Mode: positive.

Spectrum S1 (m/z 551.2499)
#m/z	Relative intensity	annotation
325.234	100	C17H34NaO4+
249.003	8	C6H10NaO7S+
230.993	7	C6H8NaO6S+
341.049	4	C9H18NaO10S+
149.020	4
367.244	3
212.982	2
115.036	2
184.072	2
469.312	2
Assignment: Likely the lipid SQMG 14:0 (C23H44O11S, [M+Na]+). Confidence 0.79. tR 8.9 min.

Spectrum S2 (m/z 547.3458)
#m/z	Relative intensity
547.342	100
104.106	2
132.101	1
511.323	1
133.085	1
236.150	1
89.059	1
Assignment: Losses from the precursor: 2 H2O to 511.323. Fragments with one fitting formula: 132.101 C6H14NO2+, 104.106 C5H14NO+, 89.059 C4H9O2+. Often a marker: 104.106 (choline), 89.059 (polyethylene glycol unit); isomers are possible. tR 9.0 min.

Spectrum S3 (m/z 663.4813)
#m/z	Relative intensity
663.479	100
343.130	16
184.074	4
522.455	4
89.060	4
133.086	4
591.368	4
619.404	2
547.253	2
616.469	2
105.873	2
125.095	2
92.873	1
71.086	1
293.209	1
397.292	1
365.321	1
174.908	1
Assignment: Ion formula probably C37H68NaO8+. This ion alone may not settle the call. tR 9.0 min.

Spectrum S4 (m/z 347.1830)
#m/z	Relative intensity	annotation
347.183	100	C18H28NaO5+ (precursor)
291.119	4	C14H20NaO5+ (loss of C4H8)
255.173	3	C18H23O+ (loss of H5NaO4)
213.163	3	C16H21+
315.192	2
329.209	2
315.158	2
237.163	2
227.179	2	C17H23+
287.163	2	C18H23O3+ (loss of H5NaO2)
287.199	2
171.116	2	C13H15+
269.152	1	C18H21O2+ (loss of H7NaO3)
329.174	1
173.131	1	C13H17+
297.183	1
255.137	1	C17H19O2+ (loss of CH9NaO3)
157.100	1	C12H13+
245.153	1	C16H21O2+
107.085	1	C8H11+
301.213	1
311.198	1
Assignment: Ion formula probably C18H28NaO5+. Confidence 0.65. tR 9.1 min.

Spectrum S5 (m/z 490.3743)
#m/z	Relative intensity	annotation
490.372	100	C26H52NO7+ (precursor)
104.107	58	C5H14NO+
132.101	17	C6H14NO2+
105.110	4
86.096	1
133.105	1
Assignment: [M+H]+ of C26H51NO7; probably LDGCC 16:0, CCCCCCCCCCCCCCCC(=O)OCC(O)COC(OCC[N+](C)(C)C)C(=O)[O-] or a near isomer. Confidence 0.84. tR 9.2 min.
Ranked candidates for C26H51NO7 [M+H]+: LDGCC 16:0, CCCCCCCCCCCCCCCC(=O)OCC(O)COC(OCC[N+](C)(C)C)C(=O)[O-]: 0.84; something else: 0.16

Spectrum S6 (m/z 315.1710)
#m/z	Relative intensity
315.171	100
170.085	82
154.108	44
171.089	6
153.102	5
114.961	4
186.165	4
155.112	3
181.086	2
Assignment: Fragments with one fitting formula: 154.108 C6H12N5+, 153.102 C8H13N2O+. tR 9.3 min.

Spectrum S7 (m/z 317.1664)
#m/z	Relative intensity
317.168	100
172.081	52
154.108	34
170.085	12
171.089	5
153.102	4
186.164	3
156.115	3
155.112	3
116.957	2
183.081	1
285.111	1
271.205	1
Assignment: Fragments with one fitting formula: 154.108 C6H12N5+, 153.102 C8H13N2O+. tR 9.3 min.

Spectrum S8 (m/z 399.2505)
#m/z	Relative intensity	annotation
231.062	100	C6H16O7P+
89.059	94	C4H9O2+
133.086	92
124.999	70	C2H6O4P+
169.026	40	C4H10O5P+
71.085	31	C5H11+
85.101	29	C6H13+
187.036	22	C4H12O6P+
57.070	17	C4H9+
98.984	15	H4O4P+
143.010	13	C2H8O5P+
232.066	9
107.070	8	C4H11O3+
134.089	8
399.253	8	C18H40O7P+ (precursor)
213.052	6	C6H14O6P+
97.101	5	C7H13+
90.062	5
117.091	5	C6H13O2+
73.064	4	C4H9O+
130.086	4
111.116	3
Assignment: [M+H]+ of C18H39O7P; a weak lead is 2-[2-(2-dodecoxyethoxy)ethoxy]ethyl dihydrogen phosphate, CCCCCCCCCCCCOCCOCCOCCOP(=O)(O)O or something close to it. Class: Organic phosphoric acids and derivatives. Confidence 0.51. tR 9.4 min.
Ranked candidates for C18H39O7P [M+H]+: 2-[2-(2-dodecoxyethoxy)ethoxy]ethyl dihydrogen phosphate, CCCCCCCCCCCCOCCOCCOCCOP(=O)(O)O: 0.39; something else: 0.61

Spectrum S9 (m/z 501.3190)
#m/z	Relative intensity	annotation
124.999	100	C2H6O4P+
169.026	88	C4H10O5P+
133.085	87
319.114	82	C10H24O9P+
89.059	54	C4H9O2+
71.085	29	C5H11+
85.101	25	C6H13+
213.052	23	C6H14O6P+
257.078	18	C8H18O7P+
231.062	16	C6H16O7P+
275.088	16	C8H20O8P+
57.070	14	C4H9+
320.118	12
187.036	11	C4H12O6P+
177.112	11	C8H17O4+
134.089	7
143.010	7	C2H8O5P+
301.104	6	C10H22O8P+
98.984	4	H4O4P+
170.029	4
111.116	4
107.070	4
Assignment: [M+H]+ of C23H49O9P; a weak lead is CCCCCCCCCCCCCOCCOCCOCCOCCOCCOP(=O)(O)O or something close to it. Class: Organic phosphoric acids and derivatives. Confidence 0.51. tR 9.5 min.
Ranked candidates for C23H49O9P [M+H]+: CCCCCCCCCCCCCOCCOCCOCCOCCOCCOP(=O)(O)O: 0.21; something else: 0.79

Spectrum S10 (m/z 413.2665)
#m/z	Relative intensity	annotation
231.062	100	C6H16O7P+
133.085	59
89.059	41	C4H9O2+
124.999	19	C2H6O4P+
169.026	14	C4H10O5P+
85.101	9	C6H13+
71.085	9	C5H11+
187.036	7	C4H12O6P+
143.010	6	C2H8O5P+
57.070	5	C4H9+
232.066	5
98.984	4
107.070	4
99.044	4
134.089	3
213.052	3
413.266	2	C19H42O7P+ (precursor)
Assignment: [M+H]+ of C19H41O7P; a weak lead is 2-[2-(2-tridecoxyethoxy)ethoxy]ethyl dihydrogen phosphate, CCCCCCCCCCCCCOCCOCCOCCOP(=O)(O)O or something close to it. Class: Organic phosphoric acids and derivatives. Confidence 0.51. tR 9.5 min.
Ranked candidates for C19H41O7P [M+H]+: 2-[2-(2-tridecoxyethoxy)ethoxy]ethyl dihydrogen phosphate, CCCCCCCCCCCCCOCCOCCOCCOP(=O)(O)O: 0.37; CC(C)CCCCCCCCCCOCCOCCOCCOP(=O)(O)O: 0.23; CCCCCCCCCCCCCOP(=O)(O)OCCOCCOCCO: 0.03; something else: 0.37

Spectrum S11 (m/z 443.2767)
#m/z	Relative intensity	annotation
124.999	100	C2H6O4P+
89.059	90	C4H9O2+
169.026	71	C4H10O5P+
275.088	45	C8H20O8P+
133.085	44
71.085	22	C5H11+
177.112	21	C8H17O4+
85.101	20	C6H13+
231.062	18	C6H16O7P+
187.036	12	C4H12O6P+
213.052	12	C6H14O6P+
57.070	12	C4H9+
443.276	8	C20H44O8P+ (precursor)
98.984	8	H4O4P+
257.078	7	C8H18O7P+
107.070	6	C4H11O3+
143.010	6	C2H8O5P+
276.092	5
73.064	5	C4H9O+
90.062	5
97.101	4	C7H13+
130.086	4
Assignment: [M+H]+ of C20H43O8P; a weak lead is CCCCCCCCCCCCOCCOCCOCCOCCOP(=O)(O)O or something close to it. Confidence 0.65. tR 9.5 min.
Ranked candidates for C20H43O8P [M+H]+: CCCCCCCCCCCCOCCOCCOCCOCCOP(=O)(O)O: 0.65; something else: 0.35

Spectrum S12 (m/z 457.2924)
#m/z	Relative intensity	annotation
275.088	100	C8H20O8P+
124.999	63	C2H6O4P+
89.059	62	C4H9O2+
169.026	55	C4H10O5P+
133.086	43
177.112	24	C8H17O4+
71.085	20	C5H11+
85.101	18	C6H13+
231.062	17	C6H16O7P+
187.036	14	C4H12O6P+
213.052	11	C6H14O6P+
276.092	10
57.070	10	C4H9+
257.078	8	C8H18O7P+
98.984	7	H4O4P+
143.010	5	C2H8O5P+
107.070	5	C4H11O3+
134.089	3
178.115	3
90.062	3
130.086	3
111.116	3
Assignment: [M+H]+ of C21H45O8P; a weak lead is CCCCCCCCCCCCCOCCOCCOCCOCCOP(=O)(O)O or something close to it. Class: Organic phosphoric acids and derivatives. Confidence 0.51. tR 9.5 min.
Ranked candidates for C21H45O8P [M+H]+: CCCCCCCCCCCCCOCCOCCOCCOCCOP(=O)(O)O: 0.32; CC(C)CCCCCCCCCCOCCOCCOCCOCCOP(=O)(O)O (in silico): 0.03; something else: 0.65

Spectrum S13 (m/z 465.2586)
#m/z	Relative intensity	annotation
465.258	100	C20H43NaO8P+ (precursor)
385.292	57	C20H42NaO5+ (loss of HPO3)
386.295	12
279.060	4	C8H17NaO7P+
323.255	3	C18H36NaO3+
367.281	2
447.248	1
Assignment: [M+Na]+ of C20H43O8P; probably CCCCCCCCCCCCOCCOCCOCCOCCOP(=O)(O)O or a near isomer. Confidence 0.72. tR 9.5 min.
Ranked candidates for C20H43O8P [M+Na]+: CCCCCCCCCCCCOCCOCCOCCOCCOP(=O)(O)O: 0.72; something else: 0.28

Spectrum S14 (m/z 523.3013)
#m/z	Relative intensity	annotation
523.299	100	C23H49NaO9P+ (precursor)
443.333	43	C23H48NaO6+ (loss of HPO3)
323.086	23	C10H21NaO8P+
444.336	10
381.296	3	C21H42NaO4+
399.307	3	C21H44NaO5+
227.200	3	C14H27O2+
505.289	2	C23H47NaO8P+ (loss of H2O)
324.089	2
279.060	2
425.322	1
355.281	1
341.096	1
Assignment: C23H49NaO9P+; most likely C23H49O9P as [M+Na]+. No structure assigned. Class: Organic phosphoric acids and derivatives. Confidence 0.84. tR 9.6 min.
Ranked candidates for C23H49O9P [M+Na]+: CCCCCCCCCCCCCOCCOCCOCCOCCOCCOP(=O)(O)O: 0.32; CC(C)CCCCCCCCCCOCCOCCOCCOCCOCCOP(=O)(O)O (in silico): 0.05; something else: 0.63

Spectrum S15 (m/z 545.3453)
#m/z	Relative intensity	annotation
124.999	100	C2H6O4P+
169.026	87	C4H10O5P+
133.085	47
89.059	44	C4H9O2+
363.140	36	C12H28O10P+
71.085	25	C5H11+
213.052	23	C6H14O6P+
85.101	22	C6H13+
257.078	20	C8H18O7P+
177.112	18	C8H17O4+
57.070	12	C4H9+
545.344	11	C25H54O10P+ (precursor)
231.062	11	C6H16O7P+
275.088	10	C8H20O8P+
301.104	9	C10H22O8P+
319.114	8	C10H24O9P+
187.036	7	C4H12O6P+
364.143	5
143.010	5	C2H8O5P+
170.029	4
107.070	3
134.089	3
Assignment: [M+H]+ of C25H53O10P; a weak lead is CCCCCCCCCCCCCOCCOCCOCCOCCOCCOCCOP(=O)(O)O or something close to it. Class: Organic phosphoric acids and derivatives. Confidence 0.51. tR 9.6 min.
Ranked candidates for C25H53O10P [M+H]+: CCCCCCCCCCCCCOCCOCCOCCOCCOCCOCCOP(=O)(O)O: 0.18; CC(C)CCCCCCCCCCOCCOCCOCCOCCOCCOCCOP(=O)(O)O: 0.08; something else: 0.74

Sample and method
Source given for the study: environmental samples
MS platform: LTQ Orbitrap Elite
This injection: setting: pier ocean water; latitude and longitude as deposited: 32.58 N, 117.14 W; site: Imperial Beach; extract: PPL solid-phase extraction; method: LC-MS/MS positive mode, LTQ Orbitrap Elite; material: seawater or river water
Title: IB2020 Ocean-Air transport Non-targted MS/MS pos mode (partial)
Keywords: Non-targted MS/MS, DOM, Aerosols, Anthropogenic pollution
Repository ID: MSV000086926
